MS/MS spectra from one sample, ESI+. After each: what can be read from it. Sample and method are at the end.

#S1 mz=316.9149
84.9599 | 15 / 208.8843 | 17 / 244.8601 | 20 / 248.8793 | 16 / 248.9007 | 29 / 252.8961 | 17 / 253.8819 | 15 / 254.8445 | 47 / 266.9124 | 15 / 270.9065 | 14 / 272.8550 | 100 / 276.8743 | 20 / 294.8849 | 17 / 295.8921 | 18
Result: Reads as inorganic or metal-containing ion. Confidence 0.80. tR 503 s.

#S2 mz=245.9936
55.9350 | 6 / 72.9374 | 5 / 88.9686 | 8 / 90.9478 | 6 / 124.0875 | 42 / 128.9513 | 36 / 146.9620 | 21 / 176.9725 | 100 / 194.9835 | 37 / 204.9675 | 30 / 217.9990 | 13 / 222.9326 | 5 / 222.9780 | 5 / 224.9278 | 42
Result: Reads as inorganic or metal-containing ion. Confidence 0.80. tR 471 s.

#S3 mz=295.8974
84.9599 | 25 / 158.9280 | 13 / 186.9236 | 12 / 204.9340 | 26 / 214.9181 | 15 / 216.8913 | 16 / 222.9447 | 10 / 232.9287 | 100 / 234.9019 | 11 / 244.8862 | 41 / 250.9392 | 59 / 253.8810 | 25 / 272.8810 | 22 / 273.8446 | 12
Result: Reads as inorganic or metal-containing ion. Confidence 0.80. tR 493 s.

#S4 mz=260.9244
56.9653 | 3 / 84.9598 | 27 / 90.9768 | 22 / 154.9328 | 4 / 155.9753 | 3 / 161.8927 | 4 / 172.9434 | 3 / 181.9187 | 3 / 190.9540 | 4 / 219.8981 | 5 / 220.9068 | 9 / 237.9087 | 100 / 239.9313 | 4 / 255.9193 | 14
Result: Reads as inorganic or metal-containing ion. Confidence 0.80. tR 498 s.

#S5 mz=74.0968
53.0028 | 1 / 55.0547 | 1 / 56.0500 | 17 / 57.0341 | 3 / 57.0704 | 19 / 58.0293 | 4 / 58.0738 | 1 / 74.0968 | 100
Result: Neutral losses: NH3 to 57.0704. Composition C4H12N+; not identified further. tR 490 s.

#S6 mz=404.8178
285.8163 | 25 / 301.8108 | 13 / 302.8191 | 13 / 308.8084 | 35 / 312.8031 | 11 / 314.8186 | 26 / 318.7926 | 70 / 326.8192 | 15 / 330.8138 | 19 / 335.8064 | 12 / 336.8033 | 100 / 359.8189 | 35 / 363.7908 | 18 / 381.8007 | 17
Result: Reads as inorganic or metal-containing ion. Confidence 0.80. tR 470 s.

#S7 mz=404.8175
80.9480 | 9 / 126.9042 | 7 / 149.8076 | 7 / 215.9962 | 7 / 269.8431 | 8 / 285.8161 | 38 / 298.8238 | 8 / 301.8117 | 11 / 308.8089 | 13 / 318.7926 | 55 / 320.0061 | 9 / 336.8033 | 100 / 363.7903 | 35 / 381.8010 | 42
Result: Reads as inorganic or metal-containing ion. Confidence 0.80. tR 502 s.

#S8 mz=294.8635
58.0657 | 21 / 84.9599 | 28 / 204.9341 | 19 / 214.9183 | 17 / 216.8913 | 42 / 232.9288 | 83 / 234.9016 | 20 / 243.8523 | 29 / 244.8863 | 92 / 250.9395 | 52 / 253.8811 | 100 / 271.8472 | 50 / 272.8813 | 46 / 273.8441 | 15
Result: Reads as inorganic or metal-containing ion. Confidence 0.80. tR 492 s.

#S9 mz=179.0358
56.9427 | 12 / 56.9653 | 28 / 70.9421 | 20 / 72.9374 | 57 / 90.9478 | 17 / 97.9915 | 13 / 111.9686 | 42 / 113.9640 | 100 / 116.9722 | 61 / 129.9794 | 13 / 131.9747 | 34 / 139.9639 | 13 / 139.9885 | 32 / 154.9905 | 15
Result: Reads as inorganic or metal-containing ion. Confidence 0.65. tR 465 s.

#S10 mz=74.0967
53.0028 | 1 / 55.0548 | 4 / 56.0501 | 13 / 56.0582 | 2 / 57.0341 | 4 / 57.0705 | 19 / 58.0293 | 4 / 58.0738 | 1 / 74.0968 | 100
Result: Neutral losses: NH3 to 57.0705. Composition C4H12N+; not identified further. tR 520 s.

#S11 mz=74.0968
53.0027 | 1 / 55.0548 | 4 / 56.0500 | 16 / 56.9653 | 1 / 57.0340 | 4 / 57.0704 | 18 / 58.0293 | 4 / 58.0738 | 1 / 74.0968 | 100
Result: Neutral losses: NH3 to 57.0704. Composition C4H12N+; not identified further. tR 502 s.

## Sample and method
Instrument: Q-Exactive
Run type: blank
Data set: ApoEKO IHC mousegut
